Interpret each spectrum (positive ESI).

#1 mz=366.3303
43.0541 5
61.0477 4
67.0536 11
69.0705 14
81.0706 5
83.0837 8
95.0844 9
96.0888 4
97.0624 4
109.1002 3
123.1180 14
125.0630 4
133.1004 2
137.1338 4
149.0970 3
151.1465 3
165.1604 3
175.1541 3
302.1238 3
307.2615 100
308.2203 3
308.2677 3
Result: By mass alone: 69.0705 C5H9+, 67.0536 C5H7+. No formula scored well. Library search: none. Eluted at 7.8 min.

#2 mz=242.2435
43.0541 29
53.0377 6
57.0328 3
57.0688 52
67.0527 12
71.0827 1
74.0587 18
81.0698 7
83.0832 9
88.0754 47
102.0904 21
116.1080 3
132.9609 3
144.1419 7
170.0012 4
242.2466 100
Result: No formula scored well. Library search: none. Eluted at 7.9 min.

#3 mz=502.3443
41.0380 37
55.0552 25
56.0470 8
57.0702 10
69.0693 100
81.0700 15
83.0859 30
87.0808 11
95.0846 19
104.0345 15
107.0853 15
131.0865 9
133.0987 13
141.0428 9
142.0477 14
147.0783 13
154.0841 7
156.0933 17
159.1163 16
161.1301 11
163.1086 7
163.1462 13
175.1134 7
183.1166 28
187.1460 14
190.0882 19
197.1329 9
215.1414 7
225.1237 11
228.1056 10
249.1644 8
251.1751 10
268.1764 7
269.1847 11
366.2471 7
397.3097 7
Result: By mass alone: 159.1163 C12H15+, 107.0853 C8H11+, 104.0345 C3H6NO3+, 95.0846 C7H11+, 87.0808 C5H11O+, 83.0859 C6H11+, 81.0700 C6H9+, 69.0693 C5H9+, 57.0702 C4H9+, 55.0552 C4H7+, 41.0380 C3H5+. No formula scored well. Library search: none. Eluted at 7.9 min.

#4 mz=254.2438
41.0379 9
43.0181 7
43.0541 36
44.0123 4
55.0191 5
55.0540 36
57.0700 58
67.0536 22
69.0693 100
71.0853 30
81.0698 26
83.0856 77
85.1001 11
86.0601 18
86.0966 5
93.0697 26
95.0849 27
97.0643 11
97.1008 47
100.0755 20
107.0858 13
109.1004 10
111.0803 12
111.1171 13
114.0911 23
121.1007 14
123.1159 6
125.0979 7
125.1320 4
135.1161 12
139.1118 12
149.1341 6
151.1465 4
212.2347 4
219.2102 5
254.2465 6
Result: By mass alone: 43.0541 C3H7+, 43.0181 C2H3O+, 41.0379 C3H5+. No formula scored well. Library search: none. Eluted at 7.9 min.

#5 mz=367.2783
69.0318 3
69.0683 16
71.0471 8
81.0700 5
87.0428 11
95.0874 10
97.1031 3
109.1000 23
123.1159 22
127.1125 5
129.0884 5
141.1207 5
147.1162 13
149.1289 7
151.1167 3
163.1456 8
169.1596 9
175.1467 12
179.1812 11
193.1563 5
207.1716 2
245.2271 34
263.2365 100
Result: By mass alone: 169.1596 C11H21O+, 147.1162 C11H15+, 127.1125 C8H15O+, 81.0700 C6H9+. No formula scored well. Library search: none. Eluted at 8.0 min.

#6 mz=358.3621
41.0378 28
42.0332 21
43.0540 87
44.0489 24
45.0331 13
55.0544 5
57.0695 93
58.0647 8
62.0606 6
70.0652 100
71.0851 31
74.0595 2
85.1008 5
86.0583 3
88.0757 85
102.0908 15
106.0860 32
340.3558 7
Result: By mass alone: 106.0860 C4H12NO2+, 88.0757 C4H10NO+, 85.1008 C6H13+, 71.0851 C5H11+, 70.0652 C4H8N+, 62.0606 C2H8NO+, 58.0647 C3H8N+, 57.0695 C4H9+, 45.0331 C2H5O+, 44.0489 C2H6N+, 43.0540 C3H7+, 42.0332 C2H4N+, 41.0378 C3H5+. No formula scored well. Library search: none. Eluted at 8.0 min.

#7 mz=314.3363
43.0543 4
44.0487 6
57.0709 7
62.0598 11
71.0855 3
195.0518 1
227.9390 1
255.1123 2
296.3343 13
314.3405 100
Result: By mass alone: 71.0855 C5H11+, 62.0598 C2H8NO+, 44.0487 C2H6N+, 43.0543 C3H7+. No formula scored well. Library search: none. Eluted at 8.1 min.

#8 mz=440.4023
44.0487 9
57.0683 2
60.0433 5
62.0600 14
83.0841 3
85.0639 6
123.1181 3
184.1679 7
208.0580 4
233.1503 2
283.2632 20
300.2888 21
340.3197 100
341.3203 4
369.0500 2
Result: By mass alone: 62.0600 C2H8NO+, 60.0433 C2H6NO+, 44.0487 C2H6N+. No formula scored well. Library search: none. Eluted at 8.1 min.

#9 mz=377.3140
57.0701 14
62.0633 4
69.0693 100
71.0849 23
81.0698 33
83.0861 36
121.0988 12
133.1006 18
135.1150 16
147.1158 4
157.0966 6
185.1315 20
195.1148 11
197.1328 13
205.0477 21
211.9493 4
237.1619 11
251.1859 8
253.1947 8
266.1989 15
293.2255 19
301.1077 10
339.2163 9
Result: By mass alone: 133.1006 C10H13+, 83.0861 C6H11+, 81.0698 C6H9+, 71.0849 C5H11+, 69.0693 C5H9+, 57.0701 C4H9+. Formula candidates: C23H41N2O2+ 0.14. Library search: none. Eluted at 8.1 min.

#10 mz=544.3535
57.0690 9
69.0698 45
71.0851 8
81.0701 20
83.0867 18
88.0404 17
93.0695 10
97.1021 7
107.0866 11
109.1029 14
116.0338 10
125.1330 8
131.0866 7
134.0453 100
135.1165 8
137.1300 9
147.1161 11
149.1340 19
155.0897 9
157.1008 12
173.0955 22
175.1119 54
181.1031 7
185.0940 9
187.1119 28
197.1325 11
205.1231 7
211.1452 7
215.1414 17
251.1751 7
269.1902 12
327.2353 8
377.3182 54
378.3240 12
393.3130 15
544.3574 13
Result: By mass alone: 157.1008 C12H13+, 147.1161 C11H15+, 135.1165 C10H15+, 125.1330 C9H17+, 116.0338 C4H6NO3+, 97.1021 C7H13+, 93.0695 C7H9+, 81.0701 C6H9+, 71.0851 C5H11+, 69.0698 C5H9+, 57.0690 C4H9+. Formula candidates: C32H51NO4P+ 0.14. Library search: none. Eluted at 8.1 min.

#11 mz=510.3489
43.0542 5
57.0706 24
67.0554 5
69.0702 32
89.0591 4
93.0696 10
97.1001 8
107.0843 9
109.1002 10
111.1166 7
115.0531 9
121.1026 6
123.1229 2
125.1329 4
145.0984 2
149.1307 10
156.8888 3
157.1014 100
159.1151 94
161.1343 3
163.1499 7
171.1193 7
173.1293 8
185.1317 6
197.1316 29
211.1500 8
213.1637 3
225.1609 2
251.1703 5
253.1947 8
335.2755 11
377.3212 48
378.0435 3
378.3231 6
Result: By mass alone: 157.1014 C12H13+, 111.1166 C8H15+, 97.1001 C7H13+, 93.0696 C7H9+, 69.0702 C5H9+, 57.0706 C4H9+, 43.0542 C3H7+. No formula scored well. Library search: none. Eluted at 8.1 min.

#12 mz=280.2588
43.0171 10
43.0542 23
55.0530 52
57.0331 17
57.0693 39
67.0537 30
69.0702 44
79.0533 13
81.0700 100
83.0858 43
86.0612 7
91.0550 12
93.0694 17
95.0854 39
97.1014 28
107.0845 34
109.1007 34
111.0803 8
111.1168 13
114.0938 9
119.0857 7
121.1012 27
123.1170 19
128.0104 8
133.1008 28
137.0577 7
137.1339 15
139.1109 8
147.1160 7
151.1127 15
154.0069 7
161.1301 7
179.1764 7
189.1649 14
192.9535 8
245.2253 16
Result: By mass alone: 69.0702 C5H9+, 67.0537 C5H7+, 57.0693 C4H9+, 57.0331 C3H5O+, 43.0542 C3H7+, 43.0171 C2H3O+. No formula scored well. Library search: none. Eluted at 8.2 min.

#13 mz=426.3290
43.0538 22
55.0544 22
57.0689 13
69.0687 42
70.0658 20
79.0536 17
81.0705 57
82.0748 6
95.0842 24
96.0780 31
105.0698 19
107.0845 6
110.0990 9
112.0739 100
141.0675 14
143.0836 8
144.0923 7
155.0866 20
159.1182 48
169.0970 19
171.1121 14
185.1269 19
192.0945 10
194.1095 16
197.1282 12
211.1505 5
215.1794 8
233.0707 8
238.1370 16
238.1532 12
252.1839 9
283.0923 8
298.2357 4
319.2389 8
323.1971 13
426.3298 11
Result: By mass alone: 105.0698 C8H9+, 81.0705 C6H9+, 79.0536 C6H7+, 70.0658 C4H8N+, 69.0687 C5H9+, 57.0689 C4H9+, 55.0544 C4H7+, 43.0538 C3H7+. No formula scored well. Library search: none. Eluted at 8.2 min.

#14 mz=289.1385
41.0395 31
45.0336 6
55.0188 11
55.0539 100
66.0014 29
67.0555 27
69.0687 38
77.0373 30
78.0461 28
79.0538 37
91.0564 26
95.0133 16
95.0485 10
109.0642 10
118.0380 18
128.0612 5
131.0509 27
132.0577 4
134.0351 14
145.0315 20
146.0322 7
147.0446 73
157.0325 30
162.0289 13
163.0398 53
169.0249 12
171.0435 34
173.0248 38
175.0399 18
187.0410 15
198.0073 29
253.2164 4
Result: By mass alone: 95.0133 C5H3O2+, 79.0538 C6H7+, 69.0687 C5H9+, 55.0539 C4H7+, 55.0188 C3H3O+, 45.0336 C2H5O+, 41.0395 C3H5+. No formula scored well. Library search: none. Eluted at 8.2 min.

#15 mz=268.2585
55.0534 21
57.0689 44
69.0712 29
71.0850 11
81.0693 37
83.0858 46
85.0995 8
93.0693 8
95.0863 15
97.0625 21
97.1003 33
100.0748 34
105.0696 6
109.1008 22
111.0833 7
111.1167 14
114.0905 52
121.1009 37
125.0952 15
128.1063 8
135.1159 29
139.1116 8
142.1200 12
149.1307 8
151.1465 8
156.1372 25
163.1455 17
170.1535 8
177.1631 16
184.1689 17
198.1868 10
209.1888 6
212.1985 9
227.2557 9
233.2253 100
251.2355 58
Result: By mass alone: 57.0689 C4H9+, 55.0534 C4H7+. No formula scored well. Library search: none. Eluted at 8.2 min.

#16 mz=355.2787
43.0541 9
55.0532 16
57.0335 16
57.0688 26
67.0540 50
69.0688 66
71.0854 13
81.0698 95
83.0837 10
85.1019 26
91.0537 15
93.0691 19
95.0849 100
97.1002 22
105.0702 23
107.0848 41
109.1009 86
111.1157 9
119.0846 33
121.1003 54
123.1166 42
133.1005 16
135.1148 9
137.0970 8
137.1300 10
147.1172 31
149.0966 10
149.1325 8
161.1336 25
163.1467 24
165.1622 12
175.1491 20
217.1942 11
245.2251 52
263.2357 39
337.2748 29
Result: By mass alone: 149.1325 C11H17+, 149.0966 C10H13O+, 147.1172 C11H15+, 133.1005 C10H13+, 123.1166 C9H15+, 121.1003 C9H13+, 111.1157 C8H15+, 109.1009 C8H13+, 107.0848 C8H11+, 105.0702 C8H9+, 97.1002 C7H13+, 95.0849 C7H11+, 93.0691 C7H9+, 91.0537 C7H7+, 85.1019 C6H13+, 81.0698 C6H9+, 71.0854 C5H11+, 69.0688 C5H9+, 67.0540 C5H7+, 57.0688 C4H9+, 57.0335 C3H5O+, 55.0532 C4H7+, 43.0541 C3H7+. No formula scored well. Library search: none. Eluted at 8.2 min.

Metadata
Organism or sample type: Penicillium atrosanguineum
MS platform: 6545 Q-TOF LC/MS
Study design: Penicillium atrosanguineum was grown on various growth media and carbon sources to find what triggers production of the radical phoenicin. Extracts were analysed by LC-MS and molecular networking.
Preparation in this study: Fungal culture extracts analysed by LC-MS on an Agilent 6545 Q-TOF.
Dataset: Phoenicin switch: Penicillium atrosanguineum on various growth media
Tags: Penicillium, atrosanguineum, carbon-sources
